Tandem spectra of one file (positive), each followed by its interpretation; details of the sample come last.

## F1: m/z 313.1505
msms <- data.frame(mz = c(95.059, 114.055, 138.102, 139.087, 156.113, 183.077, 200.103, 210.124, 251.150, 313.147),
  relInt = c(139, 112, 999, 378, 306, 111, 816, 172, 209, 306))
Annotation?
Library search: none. Formula candidates: C13H21N4O5+, score 0.28. Low-mass fragments fit 156.113 C7H14N3O+, 139.087 C7H11N2O+, 138.102 C7H12N3+, 114.055 C5H8NO2+. RT 0.5 min.

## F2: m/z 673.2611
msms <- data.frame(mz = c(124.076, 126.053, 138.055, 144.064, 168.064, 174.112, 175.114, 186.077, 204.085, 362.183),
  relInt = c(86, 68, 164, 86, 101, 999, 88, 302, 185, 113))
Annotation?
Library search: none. No confident formula. Low-mass fragments fit 138.055 C7H8NO2+, 124.076 C7H10NO+. RT 3.1 min.

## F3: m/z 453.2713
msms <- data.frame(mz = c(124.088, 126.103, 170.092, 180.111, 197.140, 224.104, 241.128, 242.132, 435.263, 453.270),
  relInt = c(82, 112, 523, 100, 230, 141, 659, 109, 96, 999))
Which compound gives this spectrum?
Likely formula C22H36N4O6 ([M+H]+, ion C22H37N4O6+). Class: Peptidomimetics. Confidence 0.98. RT 4.1 min.
Assigned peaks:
  126.103 C6H12N3+
  170.092 C7H12N3O2+
  197.140 C9H17N4O+
  224.104 C12H16O4+•
  453.270 C22H37N4O6+ precursor
Structure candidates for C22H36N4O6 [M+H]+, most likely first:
  22% Cn1cncc1CC(NC(=O)CCNC(=O)CCCCCCCCCCC(=O)O)C(=O)O (in silico)
  78% not listed

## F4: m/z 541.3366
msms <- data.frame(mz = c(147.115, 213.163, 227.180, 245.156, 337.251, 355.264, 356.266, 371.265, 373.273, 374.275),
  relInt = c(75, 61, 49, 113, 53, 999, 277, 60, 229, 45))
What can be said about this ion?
Tentative composition C29H49O9+. A better scan would help confirm this. Some main peaks are unassigned, so the spectrum may be mixed. RT 5.3 min.

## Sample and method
Species: Acinonyx jubatus
MS platform: maXis
Sample metadata: time: Pre-transition; treatment: diet change to new meat diet; method: C18 positive ESI maXis; material: feces; health: healthy
Title: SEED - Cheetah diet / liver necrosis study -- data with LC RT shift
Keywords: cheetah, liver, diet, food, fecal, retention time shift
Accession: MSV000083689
